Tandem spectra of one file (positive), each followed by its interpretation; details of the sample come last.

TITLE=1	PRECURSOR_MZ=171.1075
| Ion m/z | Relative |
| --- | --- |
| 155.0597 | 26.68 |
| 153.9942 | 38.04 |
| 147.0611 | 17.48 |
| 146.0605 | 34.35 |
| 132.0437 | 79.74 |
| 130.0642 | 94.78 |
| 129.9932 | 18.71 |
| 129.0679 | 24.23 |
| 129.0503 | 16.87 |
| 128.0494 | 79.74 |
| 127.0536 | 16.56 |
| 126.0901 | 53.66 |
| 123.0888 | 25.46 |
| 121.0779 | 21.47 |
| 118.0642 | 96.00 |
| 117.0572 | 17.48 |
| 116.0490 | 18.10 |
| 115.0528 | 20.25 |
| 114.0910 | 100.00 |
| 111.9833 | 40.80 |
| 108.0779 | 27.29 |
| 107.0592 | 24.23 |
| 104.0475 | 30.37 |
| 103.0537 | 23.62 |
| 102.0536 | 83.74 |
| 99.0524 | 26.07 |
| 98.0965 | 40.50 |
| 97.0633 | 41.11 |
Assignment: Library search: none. Formula: undetermined. By mass alone: 98.0965 C6H12N+. Retention time: 117 s.

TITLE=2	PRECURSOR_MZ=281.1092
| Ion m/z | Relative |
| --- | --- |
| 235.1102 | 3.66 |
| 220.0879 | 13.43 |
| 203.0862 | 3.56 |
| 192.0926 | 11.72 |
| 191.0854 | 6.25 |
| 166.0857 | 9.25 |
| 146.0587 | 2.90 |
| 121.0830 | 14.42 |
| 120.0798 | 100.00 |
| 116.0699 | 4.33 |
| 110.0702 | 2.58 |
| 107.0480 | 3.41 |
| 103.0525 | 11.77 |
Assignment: C13H17N2O5+; most likely C13H16N2O5 as [M+H]+. No structure assigned. This scan alone may not settle the call. Estimated probability 0.89. Retention time: 120 s.
Fragment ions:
103.0525 C8H7+ loss of C5H10N2O5
116.0699 C5H10NO2+ loss of C8H7NO3
120.0798 C8H10N+ loss of C5H7NO5
166.0857 C9H12NO2+ loss of C4H5NO3
Ranked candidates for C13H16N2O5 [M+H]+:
beta-aspartyl-phenylalanine, NC(CC(=O)NC(Cc1ccccc1)C(=O)O)C(=O)O, p=43%
Asp-Phe, NC(CC(=O)O)C(=O)NC(Cc1ccccc1)C(=O)O, p=5%
none of these, p=52%

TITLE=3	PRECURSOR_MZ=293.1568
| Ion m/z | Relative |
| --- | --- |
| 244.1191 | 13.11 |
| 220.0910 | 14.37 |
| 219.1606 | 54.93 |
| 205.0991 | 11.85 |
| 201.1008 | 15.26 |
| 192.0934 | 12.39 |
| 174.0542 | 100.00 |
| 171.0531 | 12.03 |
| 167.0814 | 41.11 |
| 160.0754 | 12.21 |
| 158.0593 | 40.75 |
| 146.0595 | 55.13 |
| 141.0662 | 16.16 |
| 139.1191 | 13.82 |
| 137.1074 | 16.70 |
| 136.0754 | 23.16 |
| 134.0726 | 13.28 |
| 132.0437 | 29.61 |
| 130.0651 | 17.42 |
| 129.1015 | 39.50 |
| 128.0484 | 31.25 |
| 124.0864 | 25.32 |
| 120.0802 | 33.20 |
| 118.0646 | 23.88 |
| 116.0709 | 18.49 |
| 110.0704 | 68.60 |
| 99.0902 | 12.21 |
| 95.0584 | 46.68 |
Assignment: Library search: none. Ranked ion formulas (unconfirmed): C14H21N4O3+, score 0.20. By mass alone: 137.1074 C8H13N2+, 116.0709 C5H10NO2+, 99.0902 C5H11N2+. Retention time: 122 s.

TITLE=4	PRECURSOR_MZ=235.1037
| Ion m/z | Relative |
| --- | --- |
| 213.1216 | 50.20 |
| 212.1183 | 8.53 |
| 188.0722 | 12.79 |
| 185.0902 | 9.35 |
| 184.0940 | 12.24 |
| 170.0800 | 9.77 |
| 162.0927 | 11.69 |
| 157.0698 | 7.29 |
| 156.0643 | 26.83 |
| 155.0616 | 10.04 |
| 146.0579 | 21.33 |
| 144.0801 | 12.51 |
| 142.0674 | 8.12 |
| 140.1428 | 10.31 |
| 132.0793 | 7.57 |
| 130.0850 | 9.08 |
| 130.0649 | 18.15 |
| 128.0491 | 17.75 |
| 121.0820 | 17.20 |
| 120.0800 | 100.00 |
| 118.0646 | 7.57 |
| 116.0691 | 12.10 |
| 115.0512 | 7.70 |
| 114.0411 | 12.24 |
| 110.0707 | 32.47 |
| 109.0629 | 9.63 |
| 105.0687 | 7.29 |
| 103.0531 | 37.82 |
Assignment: Best ion formula, uncertain: C12H15N2O3+. This scan alone may not settle the call. Estimated probability 0.68. Retention time: 127 s.
Fragment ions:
103.0531 C8H7+ loss of C4H8N2O3
105.0687 C8H9+ loss of C4H6N2O3
109.0629 C7H9O+ loss of C5H6N2O2
115.0512 C4H7N2O2+ loss of C8H8O
116.0691 C5H10NO2+ loss of C7H5NO
118.0646 C8H8N+ loss of C4H7NO3
120.0800 C8H10N+ loss of C4H5NO3
128.0491 C9H6N+ loss of C3H9NO3
130.0649 C9H8N+ loss of C3H7NO3
130.0850 C6H12NO2+ loss of C6H3NO
132.0793 C9H10N+ loss of C3H5NO3
144.0801 C10H10N+ loss of C2H5NO3
146.0579 C9H8NO+ loss of C3H7NO2
156.0643 C7H10NO3+ loss of C5H5N
170.0800 C8H12NO3+ loss of C4H3N
185.0902 C8H13N2O3+ loss of C4H2

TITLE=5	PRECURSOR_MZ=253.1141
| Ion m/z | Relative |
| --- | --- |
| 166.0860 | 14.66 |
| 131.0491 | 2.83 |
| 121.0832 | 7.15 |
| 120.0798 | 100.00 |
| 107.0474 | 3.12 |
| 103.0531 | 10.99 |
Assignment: [M+H]+ of C12H16N2O4; a weak lead is Ser-phe, NC(CO)C(=O)NC(Cc1ccccc1)C(=O)O or something close to it. Estimated probability 0.68. Retention time: 129 s.
Fragment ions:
103.0531 C8H7+ loss of C4H10N2O4
120.0798 C8H10N+ loss of C4H7NO4
166.0860 C9H12NO2+ loss of C3H5NO2
Ranked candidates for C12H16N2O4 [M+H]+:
Ser-phe, NC(CO)C(=O)NC(Cc1ccccc1)C(=O)O, p=68%
none of these, p=32%

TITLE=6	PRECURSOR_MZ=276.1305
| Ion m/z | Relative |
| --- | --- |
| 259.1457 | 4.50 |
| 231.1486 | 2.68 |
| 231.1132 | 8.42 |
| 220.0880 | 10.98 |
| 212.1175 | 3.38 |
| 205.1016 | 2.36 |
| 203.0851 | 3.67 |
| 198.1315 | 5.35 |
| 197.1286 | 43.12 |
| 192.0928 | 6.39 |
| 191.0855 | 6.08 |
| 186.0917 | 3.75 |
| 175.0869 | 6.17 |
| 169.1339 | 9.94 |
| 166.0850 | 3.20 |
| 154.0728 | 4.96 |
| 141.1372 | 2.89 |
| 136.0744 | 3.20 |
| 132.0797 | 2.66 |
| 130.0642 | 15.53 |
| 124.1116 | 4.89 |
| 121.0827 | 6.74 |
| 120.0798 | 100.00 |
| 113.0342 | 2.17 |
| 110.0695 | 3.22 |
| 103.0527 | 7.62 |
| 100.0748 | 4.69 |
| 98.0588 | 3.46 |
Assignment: [M+H]+ of C14H17N3O3; a weak lead is Cyclo(S-Phe-S-Gln), NC(=O)CCC1NC(=O)C(Cc2ccccc2)NC1=O or something close to it. This scan alone may not settle the call. Estimated probability 0.54. Retention time: 132 s.
Fragment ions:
100.0748 C5H10NO+ loss of C9H8N2O2
103.0527 C8H7+ loss of C6H11N3O3
120.0798 C8H10N+ loss of C6H8N2O3
124.1116 C8H14N+ loss of C6H4N2O3
130.0642 C9H8N+ loss of C5H10N2O3
175.0869 C10H11N2O+ loss of C4H7NO2
231.1132 C13H15N2O2+ loss of CH3NO
Ranked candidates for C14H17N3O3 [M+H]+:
Cyclo(S-Phe-S-Gln), NC(=O)CCC1NC(=O)C(Cc2ccccc2)NC1=O, p=54%
none of these, p=46%

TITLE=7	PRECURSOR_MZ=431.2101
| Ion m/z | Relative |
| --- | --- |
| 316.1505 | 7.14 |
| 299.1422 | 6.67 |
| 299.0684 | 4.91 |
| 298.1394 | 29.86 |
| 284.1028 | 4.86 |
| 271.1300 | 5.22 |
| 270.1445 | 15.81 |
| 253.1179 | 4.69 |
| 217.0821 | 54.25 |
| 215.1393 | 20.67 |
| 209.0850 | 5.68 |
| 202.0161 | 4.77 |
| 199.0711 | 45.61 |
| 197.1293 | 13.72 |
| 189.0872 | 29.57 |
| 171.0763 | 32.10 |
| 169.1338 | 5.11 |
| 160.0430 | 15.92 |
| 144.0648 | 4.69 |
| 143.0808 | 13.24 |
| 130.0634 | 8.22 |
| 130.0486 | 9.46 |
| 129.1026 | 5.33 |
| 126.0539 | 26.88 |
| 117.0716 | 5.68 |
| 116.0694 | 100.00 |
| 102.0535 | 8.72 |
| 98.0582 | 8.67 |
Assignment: C18H31N4O8+; most likely C18H30N4O8 as [M+H]+. No structure assigned. Estimated probability 0.85. Retention time: 135 s.
Fragment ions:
102.0535 C4H8NO2+
116.0694 C5H10NO2+
126.0539 C6H8NO2+
130.0486 C5H8NO3+
130.0634 C9H8N+
143.0808 C6H11N2O2+
144.0648 C6H10NO3+
169.1338 C9H17N2O+
171.0763 C7H11N2O3+
189.0872 C7H13N2O4+
199.0711 C8H11N2O4+
209.0850 C5H13N4O5+
284.1028 C15H14N3O3+ loss of C3H17NO5
298.1394 C13H20N3O5+ loss of C5H11NO3
316.1505 C13H22N3O6+ loss of C5H9NO2

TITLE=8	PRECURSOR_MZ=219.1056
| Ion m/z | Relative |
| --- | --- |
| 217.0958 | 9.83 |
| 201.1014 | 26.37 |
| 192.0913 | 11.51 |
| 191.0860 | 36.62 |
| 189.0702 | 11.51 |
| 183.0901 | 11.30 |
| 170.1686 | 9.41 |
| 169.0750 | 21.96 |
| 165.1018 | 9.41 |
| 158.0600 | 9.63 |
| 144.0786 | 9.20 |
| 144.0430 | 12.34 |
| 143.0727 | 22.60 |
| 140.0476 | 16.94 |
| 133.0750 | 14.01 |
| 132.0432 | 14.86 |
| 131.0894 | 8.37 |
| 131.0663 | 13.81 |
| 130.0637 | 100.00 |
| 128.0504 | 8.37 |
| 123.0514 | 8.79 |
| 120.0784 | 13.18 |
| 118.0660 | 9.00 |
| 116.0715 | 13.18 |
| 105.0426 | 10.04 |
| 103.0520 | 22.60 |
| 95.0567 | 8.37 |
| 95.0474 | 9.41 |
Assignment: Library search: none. Formula: undetermined. Retention time: 137 s.

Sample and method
Organism or sample type: Photorhabdus or Xenorhabdus
MS platform: impact
Preparation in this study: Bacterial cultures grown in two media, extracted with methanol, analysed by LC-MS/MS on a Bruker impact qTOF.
Method: Bruker impact qTOF LC-MS/MS
Material: bacterial culture extract
Extract: methanol
Dataset: PhotoXeno Thai screen
